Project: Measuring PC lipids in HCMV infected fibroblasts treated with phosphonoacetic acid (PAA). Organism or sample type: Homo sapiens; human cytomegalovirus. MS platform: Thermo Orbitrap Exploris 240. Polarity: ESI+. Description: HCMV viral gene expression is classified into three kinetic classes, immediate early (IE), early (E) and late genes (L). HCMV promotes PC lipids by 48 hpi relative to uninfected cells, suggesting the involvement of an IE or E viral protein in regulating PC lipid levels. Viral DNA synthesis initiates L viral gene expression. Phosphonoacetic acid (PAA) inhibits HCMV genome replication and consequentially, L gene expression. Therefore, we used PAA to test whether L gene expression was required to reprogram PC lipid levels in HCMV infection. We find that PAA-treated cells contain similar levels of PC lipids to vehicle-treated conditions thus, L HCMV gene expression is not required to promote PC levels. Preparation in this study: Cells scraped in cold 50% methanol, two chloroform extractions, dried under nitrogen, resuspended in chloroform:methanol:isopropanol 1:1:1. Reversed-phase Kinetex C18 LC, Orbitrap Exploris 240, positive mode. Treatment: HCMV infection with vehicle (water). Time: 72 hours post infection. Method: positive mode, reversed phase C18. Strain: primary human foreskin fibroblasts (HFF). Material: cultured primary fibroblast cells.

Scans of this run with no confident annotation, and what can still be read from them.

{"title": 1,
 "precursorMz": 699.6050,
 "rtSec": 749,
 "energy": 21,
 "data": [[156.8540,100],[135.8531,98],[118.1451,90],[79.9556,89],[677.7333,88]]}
Best ion formula, uncertain: C47H80NaO2+. Another ion of the same compound would help confirm this. Some main peaks are unassigned, so the spectrum may be mixed.

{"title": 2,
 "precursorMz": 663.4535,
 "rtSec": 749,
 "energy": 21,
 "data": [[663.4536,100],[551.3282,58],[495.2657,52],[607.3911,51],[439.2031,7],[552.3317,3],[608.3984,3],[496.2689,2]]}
Likely Tris(2,4-di-tert-butylphenyl)phosphate, CC(C)(C)c1ccc(OP(=O)(Oc2ccc(C(C)(C)C)cc2C(C)(C)C)Oc2ccc(C(C)(C)C)cc2C(C)(C)C)c(C(C)(C)C)c1 (C42H63O4P, [M+H]+).
Assigned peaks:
  663.4536 = C42H64O4P+ (precursor)
  607.3911 = C38H56O4P+ (C4H8 lost)
  551.3282 = C34H48O4P+ (C8H16 lost)
  495.2657 = C30H40O4P+ (C12H24 lost)
  439.2031 = C26H32O4P+
Candidates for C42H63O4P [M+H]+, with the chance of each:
  Tris(2,4-di-tert-butylphenyl)phosphate, CC(C)(C)c1ccc(OP(=O)(Oc2ccc(C(C)(C)C)cc2C(C)(C)C)Oc2ccc(C(C)(C)C)cc2C(C)(C)C)c(C(C)(C)C)c1 0.81
  something else 0.19

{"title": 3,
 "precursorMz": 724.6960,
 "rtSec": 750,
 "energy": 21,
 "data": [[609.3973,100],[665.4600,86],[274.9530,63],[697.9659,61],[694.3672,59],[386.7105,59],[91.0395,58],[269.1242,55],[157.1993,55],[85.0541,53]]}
Best ion formula, uncertain: C49H90NO2+. A better scan would help confirm this. Some main peaks are unassigned, so the spectrum may be mixed.

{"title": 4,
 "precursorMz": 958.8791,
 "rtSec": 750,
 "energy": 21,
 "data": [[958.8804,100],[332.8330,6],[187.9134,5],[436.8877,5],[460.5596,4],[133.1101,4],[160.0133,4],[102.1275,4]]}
Best ion formula, uncertain: C61H116NO6+. A better scan would help confirm this.

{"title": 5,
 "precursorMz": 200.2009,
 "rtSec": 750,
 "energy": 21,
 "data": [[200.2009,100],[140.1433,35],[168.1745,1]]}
C12H26NO+; most likely C12H25NO as [M+H]+. No structure assigned.
Assigned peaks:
  200.2009 = C12H26NO+ (precursor)
  140.1433 = C9H18N+ (C3H8O lost)

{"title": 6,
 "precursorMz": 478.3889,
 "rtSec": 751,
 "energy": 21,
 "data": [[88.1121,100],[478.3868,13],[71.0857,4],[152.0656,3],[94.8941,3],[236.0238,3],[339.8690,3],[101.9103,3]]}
Best ion formula, uncertain: C29H52NO4+.
Assigned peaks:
  478.3868 = C29H52NO4+ (precursor)
  88.1121 = C5H14N+

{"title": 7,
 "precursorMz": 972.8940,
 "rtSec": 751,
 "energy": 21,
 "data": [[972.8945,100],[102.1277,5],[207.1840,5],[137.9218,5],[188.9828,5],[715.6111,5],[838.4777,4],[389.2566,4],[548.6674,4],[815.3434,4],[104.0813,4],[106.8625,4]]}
Best ion formula, uncertain: C62H118NO6+. A better scan would help confirm this.

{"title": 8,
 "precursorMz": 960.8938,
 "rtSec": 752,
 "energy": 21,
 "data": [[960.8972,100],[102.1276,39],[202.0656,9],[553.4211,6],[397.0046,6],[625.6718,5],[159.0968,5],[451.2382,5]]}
Best ion formula, uncertain: C61H118NO6+. A better scan would help confirm this.

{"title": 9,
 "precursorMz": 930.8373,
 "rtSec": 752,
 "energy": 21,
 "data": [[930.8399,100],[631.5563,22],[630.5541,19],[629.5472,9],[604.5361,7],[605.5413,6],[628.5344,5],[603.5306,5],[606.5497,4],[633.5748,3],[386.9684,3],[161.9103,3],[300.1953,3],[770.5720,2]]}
Best ion formula, uncertain: C59H110NO6+. What was isolated is the M+2 isotope of that ion.

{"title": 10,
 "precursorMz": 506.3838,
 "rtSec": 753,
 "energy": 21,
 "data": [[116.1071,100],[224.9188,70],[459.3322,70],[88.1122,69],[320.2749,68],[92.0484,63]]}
Best ion formula, uncertain: C30H52NO5+.

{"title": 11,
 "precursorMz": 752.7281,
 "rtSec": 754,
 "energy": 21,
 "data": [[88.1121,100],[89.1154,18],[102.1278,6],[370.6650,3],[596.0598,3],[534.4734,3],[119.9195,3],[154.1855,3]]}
Best ion formula, uncertain: C51H94NO2+. A better scan would help confirm this.

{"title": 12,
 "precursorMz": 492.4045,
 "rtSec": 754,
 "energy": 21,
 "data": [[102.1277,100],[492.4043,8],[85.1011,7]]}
Best ion formula, uncertain: C30H54NO4+.
Assigned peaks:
  492.4043 = C30H54NO4+ (precursor)
  102.1277 = C6H16N+
  85.1011 = C6H13+

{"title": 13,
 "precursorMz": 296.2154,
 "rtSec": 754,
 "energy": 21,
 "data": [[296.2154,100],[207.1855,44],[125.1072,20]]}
Best ion formula, uncertain: C16H30N3S+.
Assigned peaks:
  296.2154 = C16H30N3S+ (precursor)
  207.1855 = C13H23N2+ (C3H7NS lost)
  125.1072 = C7H13N2+ (C9H17NS lost)

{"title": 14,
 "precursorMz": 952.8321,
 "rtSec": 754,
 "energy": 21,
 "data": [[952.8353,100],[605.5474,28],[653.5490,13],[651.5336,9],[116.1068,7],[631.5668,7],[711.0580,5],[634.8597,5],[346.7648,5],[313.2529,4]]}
Composition C61H110NO6+; not identified further.

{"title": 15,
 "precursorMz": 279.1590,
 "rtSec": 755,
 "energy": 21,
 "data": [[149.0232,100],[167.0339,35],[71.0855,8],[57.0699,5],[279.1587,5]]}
[M+H]+ of C16H22O4; best candidate, uncertain: MEHP, CCCCC(CC)COC(=O)c1ccccc1C(=O)O. Likely class: Benzene and substituted derivatives.
Assigned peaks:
  279.1587 = C16H23O4+ (precursor)
  167.0339 = C8H7O4+ (C8H16 lost)
  149.0232 = C8H5O3+ (C8H18O lost)
  71.0855 = C5H11+
  57.0699 = C4H9+
Candidates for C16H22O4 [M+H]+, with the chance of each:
  MEHP, CCCCC(CC)COC(=O)c1ccccc1C(=O)O 0.67
  Octyl hydrogen phthalate, CCCCCCCCOC(=O)c1ccccc1C(=O)O 0.04
  something else 0.29
